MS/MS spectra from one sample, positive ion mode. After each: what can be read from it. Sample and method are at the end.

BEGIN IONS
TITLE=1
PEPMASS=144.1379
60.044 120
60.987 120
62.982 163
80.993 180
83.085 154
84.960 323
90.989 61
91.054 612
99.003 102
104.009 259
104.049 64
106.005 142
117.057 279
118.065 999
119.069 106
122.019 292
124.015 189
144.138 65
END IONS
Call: Ion C8H18NO+, likely [M+H]+ of C8H17NO; structure open. Much of the strong signal is not assigned to this ion. Retention time: 772 s.

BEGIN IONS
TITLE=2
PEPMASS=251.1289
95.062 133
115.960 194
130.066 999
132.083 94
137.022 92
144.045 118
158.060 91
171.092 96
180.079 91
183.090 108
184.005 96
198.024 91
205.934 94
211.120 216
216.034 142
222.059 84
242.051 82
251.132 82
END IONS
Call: By mass alone: 171.092 C11H11N2+, 130.066 C9H8N+. No confident formula. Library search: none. Retention time: 739 s.

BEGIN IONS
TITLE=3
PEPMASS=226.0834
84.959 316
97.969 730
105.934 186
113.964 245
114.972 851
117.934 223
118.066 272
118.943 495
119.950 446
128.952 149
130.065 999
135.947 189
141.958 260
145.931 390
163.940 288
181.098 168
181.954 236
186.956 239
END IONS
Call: By mass alone: 130.065 C9H8N+, 118.066 C8H8N+. No confident formula. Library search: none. Retention time: 742 s.

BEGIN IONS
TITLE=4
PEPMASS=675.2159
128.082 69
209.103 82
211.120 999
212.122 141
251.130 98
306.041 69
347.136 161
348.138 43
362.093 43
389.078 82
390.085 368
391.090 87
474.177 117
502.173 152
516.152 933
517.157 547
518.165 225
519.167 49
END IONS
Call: By mass alone: 128.082 C5H10N3O+. Formula candidates: C27H39N4O14S+, score 0.20. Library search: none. Retention time: 796 s.

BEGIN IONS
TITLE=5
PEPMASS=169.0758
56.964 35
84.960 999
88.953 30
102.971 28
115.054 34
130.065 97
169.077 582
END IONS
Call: Reads as calcium adduct ion (CaC5H13N4+). Estimated probability 0.55. Retention time: 761 s.

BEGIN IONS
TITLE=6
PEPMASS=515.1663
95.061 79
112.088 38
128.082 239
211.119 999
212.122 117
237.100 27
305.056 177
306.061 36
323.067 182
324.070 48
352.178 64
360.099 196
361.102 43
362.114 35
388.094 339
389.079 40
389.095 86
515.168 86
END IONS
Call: By mass alone: 128.082 C5H10N3O+, 95.061 C5H7N2+. No confident formula. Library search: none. Retention time: 705 s.

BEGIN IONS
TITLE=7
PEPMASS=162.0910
91.055 40 C7H7+
115.055 77 C9H7+
117.058 87
117.070 200 C9H9+
118.065 40 C8H8N+
118.072 34
128.049 21
130.065 191 C9H8N+ indolylmethyl (quinolinium)
131.071 31
143.073 149 C10H9N+•
144.081 999 C10H10N+
145.084 102
155.061 84
END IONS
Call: Likely Indole-3-ethanol, OCCc1c[nH]c2ccccc12 (C10H11NO, [M+H]+). Likely class: Indoles and derivatives. Estimated probability 0.75. Retention time: 716 s.
Structure candidates for C10H11NO [M+H]+, most likely first: Indole-3-ethanol, OCCc1c[nH]c2ccccc12, p=0.75 | not listed, p=0.25

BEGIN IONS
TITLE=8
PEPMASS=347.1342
95.061 211 C5H7N2+
112.087 81 C5H10N3+
128.082 270 C5H10N3O+
130.065 128 C9H8N+
137.024 137 C7H5O3+
144.045 182 C9H6NO+
173.072 78 C10H9N2O+
201.066 301 C11H9N2O2+
211.119 999 C9H15N4O2+
212.122 101
215.082 107 C12H11N2O2+
216.089 235 C12H12N2O2+•
220.061 130 C11H10NO4+
247.089 111
273.103 383
285.103 155
290.129 180
300.114 70
END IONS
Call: Ion C16H19N4O5+, likely [M+H]+ of C16H18N4O5; structure open. Likely class: Carboxylic acids and derivatives. Estimated probability 0.87. Retention time: 787 s.
Structure candidates for C16H18N4O5 [M+H]+, most likely first: CC1OC(c2cccc(O)c2O)=NC1C(=O)N(O)CCc1c[nH]cn1, p=0.10 | OPV, CC1ON(CCc2cnc[nH]2)C(=O)C1NC(=O)c1cccc(O)c1O, p=0.10 | not listed, p=0.80

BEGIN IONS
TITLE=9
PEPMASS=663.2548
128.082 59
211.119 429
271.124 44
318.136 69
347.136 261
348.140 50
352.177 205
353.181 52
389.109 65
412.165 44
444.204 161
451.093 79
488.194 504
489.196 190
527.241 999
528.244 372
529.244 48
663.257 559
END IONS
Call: By mass alone: 128.082 C5H10N3O+. Formula candidates: C27H43N4O13S+, score 0.08. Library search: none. Retention time: 770 s.

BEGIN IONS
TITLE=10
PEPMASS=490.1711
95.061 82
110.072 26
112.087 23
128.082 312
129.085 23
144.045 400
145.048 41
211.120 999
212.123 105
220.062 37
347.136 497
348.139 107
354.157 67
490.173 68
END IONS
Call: By mass alone: 128.082 C5H10N3O+, 95.061 C5H7N2+. Formula candidates: C25H24N5O6+, score 0.23. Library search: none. Retention time: 734 s.

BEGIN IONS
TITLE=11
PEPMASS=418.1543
95.061 17 C5H7N2+
128.082 9
130.066 14 C9H8N+
137.023 10
144.044 11 C9H6NO+
211.119 54
255.093 11 C18H11N2+
256.099 106 C18H12N2+•
257.105 32
270.112 8
284.120 9
289.010 49
289.097 27 C18H13N2O2+
300.089 14
301.098 101 C19H13N2O2+
302.101 25
307.020 11
418.156 999 C27H20N3O2+ (precursor)
END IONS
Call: Ion C27H20N3O2+, likely [M+H]+ of C27H19N3O2; structure open. Estimated probability 0.70. Retention time: 796 s.
Structure candidates for C27H19N3O2 [M+H]+, most likely first: 1-benzyl-3,4-bis(1H-indol-3-yl)pyrrole-2,5-dione, O=C1C(c2c[nH]c3ccccc23)=C(c2c[nH]c3ccccc23)C(=O)N1Cc1ccccc1, p=0.38 | Cn1cc(C2=C(c3c[nH]c4ccccc34)C(=O)N(c3ccccc3)C2=O)c2ccccc21, p=0.07 | not listed, p=0.55

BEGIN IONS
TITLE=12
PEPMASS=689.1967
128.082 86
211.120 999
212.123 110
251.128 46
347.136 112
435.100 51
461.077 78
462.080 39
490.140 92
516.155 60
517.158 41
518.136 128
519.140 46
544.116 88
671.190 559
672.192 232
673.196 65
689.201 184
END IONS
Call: Precursor loses H2O to 671.190. By mass alone: 128.082 C5H10N3O+. No confident formula. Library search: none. Retention time: 804 s.

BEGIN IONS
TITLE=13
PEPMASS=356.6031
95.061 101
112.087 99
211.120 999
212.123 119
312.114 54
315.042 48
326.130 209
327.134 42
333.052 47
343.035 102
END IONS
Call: By mass alone: 112.087 C5H10N3+, 95.061 C5H7N2+. No confident formula. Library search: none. Retention time: 816 s.

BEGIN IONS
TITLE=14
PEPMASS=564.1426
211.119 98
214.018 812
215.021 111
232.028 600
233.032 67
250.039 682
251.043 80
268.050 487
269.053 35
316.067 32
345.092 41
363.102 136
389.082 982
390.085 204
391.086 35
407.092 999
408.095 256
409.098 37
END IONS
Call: No confident formula. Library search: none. Retention time: 711 s.

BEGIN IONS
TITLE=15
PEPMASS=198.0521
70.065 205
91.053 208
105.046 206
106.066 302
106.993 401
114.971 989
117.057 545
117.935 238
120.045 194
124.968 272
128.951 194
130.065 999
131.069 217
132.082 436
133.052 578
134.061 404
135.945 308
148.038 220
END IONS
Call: Best ion formula, uncertain: C10H9NNaO2+. This ion alone may not settle the call. Much of the strong signal is not assigned to this ion. Retention time: 710 s.

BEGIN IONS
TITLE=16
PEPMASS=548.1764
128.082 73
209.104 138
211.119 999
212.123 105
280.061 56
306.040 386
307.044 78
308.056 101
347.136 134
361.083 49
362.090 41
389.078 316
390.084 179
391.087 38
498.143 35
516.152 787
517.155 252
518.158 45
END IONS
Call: Precursor loses CH4O to 516.152. By mass alone: 128.082 C5H10N3O+. Formula candidates: C27H26N5O8+, score 0.09. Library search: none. Retention time: 733 s.

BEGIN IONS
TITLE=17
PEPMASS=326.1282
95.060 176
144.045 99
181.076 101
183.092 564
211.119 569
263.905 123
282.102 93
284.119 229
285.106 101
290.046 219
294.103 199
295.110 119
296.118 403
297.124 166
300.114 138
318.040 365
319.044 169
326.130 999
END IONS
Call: Ion C21H16N3O+, likely [M+H]+ of C21H15N3O; structure open. Retention time: 805 s.

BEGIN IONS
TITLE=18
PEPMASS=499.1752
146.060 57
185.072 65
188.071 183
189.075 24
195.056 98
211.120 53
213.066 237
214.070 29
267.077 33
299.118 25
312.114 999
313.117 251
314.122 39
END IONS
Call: No confident formula. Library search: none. Retention time: 814 s.

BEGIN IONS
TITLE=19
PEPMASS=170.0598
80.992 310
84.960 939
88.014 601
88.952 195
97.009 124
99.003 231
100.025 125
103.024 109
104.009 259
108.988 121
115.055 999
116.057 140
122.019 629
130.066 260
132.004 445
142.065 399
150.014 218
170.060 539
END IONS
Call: Ion C11H8NO+, likely [M+H]+ of C11H7NO; structure open. Much of the strong signal is not assigned to this ion. Retention time: 775 s.

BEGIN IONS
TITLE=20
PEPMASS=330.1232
144.045 285 C9H6NO+
160.075 153 C10H10NO+
169.076 213 C11H9N2+
185.072 320 C11H9N2O+
211.119 132
213.066 658 C12H9N2O2+
214.069 113
257.108 260 C18H13N2+
269.107 133 C19H13N2+
284.117 127
285.103 181 C19H13N2O+
295.111 254 C20H13N3+•
296.094 146 C20H12N2O+•
296.119 999
297.124 353
312.113 204 C20H14N3O+
313.098 419 C20H13N2O2+
313.118 122
END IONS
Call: Ion C20H16N3O2+, likely [M+H]+ of C20H15N3O2; structure open. Estimated probability 0.92. Retention time: 785 s.
Structure candidates for C20H15N3O2 [M+H]+, most likely first: 3,4-bis(1H-indol-3-yl)-1H-pyrrole-2,5-diol, Oc1[nH]c(O)c(-c2c[nH]c3ccccc23)c1-c1c[nH]c2ccccc12, p=0.41 | Oc1[nH]c(-c2c[nH]c3ccccc23)cc1C1=c2ccccc2=NC1O, p=0.06 | 2-hydroxy-3,4-bis(1H-indol-2-yl)-1,2-dihydropyrrol-5-one, O=C1NC(O)C(c2cc3ccccc3[nH]2)=C1c1cc2ccccc2[nH]1, p=0.06 | not listed, p=0.47

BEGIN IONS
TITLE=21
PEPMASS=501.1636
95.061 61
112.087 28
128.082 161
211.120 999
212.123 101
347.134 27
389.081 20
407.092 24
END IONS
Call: By mass alone: 128.082 C5H10N3O+, 95.061 C5H7N2+. Formula candidates: C20H29N4O9S+, score 0.24. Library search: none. Retention time: 715 s.

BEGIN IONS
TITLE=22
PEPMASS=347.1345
95.060 198 C5H7N2+
110.071 47 C5H8N3+
112.087 70 C5H10N3+
128.082 296 C5H10N3O+
130.066 116 C9H8N+
137.024 159 C7H5O3+
173.072 50 C10H9N2O+
211.120 999 C9H15N4O2+
212.123 115
216.090 43
220.061 174 C11H10NO4+
245.107 45
247.088 151
259.124 51
260.060 51
273.103 265
285.103 87
301.096 65
END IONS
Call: Ion C16H19N4O5+, likely [M+H]+ of C16H18N4O5; structure open. Likely class: Carboxylic acids and derivatives. Estimated probability 0.87. Retention time: 750 s.
Structure candidates for C16H18N4O5 [M+H]+, most likely first: CC1OC(c2cccc(O)c2O)=NC1C(=O)N(O)CCc1c[nH]cn1, p=0.10 | OPV, CC1ON(CCc2cnc[nH]2)C(=O)C1NC(=O)c1cccc(O)c1O, p=0.10 | not listed, p=0.80

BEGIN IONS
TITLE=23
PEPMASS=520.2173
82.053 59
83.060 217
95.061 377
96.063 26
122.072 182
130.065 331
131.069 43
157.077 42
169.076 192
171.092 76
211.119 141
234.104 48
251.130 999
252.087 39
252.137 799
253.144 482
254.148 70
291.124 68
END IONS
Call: By mass alone: 171.092 C11H11N2+, 130.065 C9H8N+, 122.072 C6H8N3+, 95.061 C5H7N2+, 83.060 C4H7N2+. No confident formula. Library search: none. Retention time: 741 s.

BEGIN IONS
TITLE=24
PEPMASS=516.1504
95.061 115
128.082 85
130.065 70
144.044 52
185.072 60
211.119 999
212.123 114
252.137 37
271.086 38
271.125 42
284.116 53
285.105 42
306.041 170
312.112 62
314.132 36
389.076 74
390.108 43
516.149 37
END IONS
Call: By mass alone: 128.082 C5H10N3O+, 95.061 C5H7N2+. No confident formula. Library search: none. Retention time: 769 s.

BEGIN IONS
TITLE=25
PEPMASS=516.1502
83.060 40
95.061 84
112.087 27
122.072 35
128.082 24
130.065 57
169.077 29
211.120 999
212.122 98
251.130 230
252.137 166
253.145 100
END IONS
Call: By mass alone: 130.065 C9H8N+, 95.061 C5H7N2+. Formula candidates: C26H22N5O7+, score 0.15. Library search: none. Retention time: 732 s.

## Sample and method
Organism: Pseudomonas putida
Instrument: maXis
Preparation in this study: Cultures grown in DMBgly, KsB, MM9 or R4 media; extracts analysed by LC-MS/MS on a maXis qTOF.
Strain: BW11M1
Medium: DMBgly
Project: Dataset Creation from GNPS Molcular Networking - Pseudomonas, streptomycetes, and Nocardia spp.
Keywords: paired omics, Pseudomonas, Nocardia, Streptomycetes
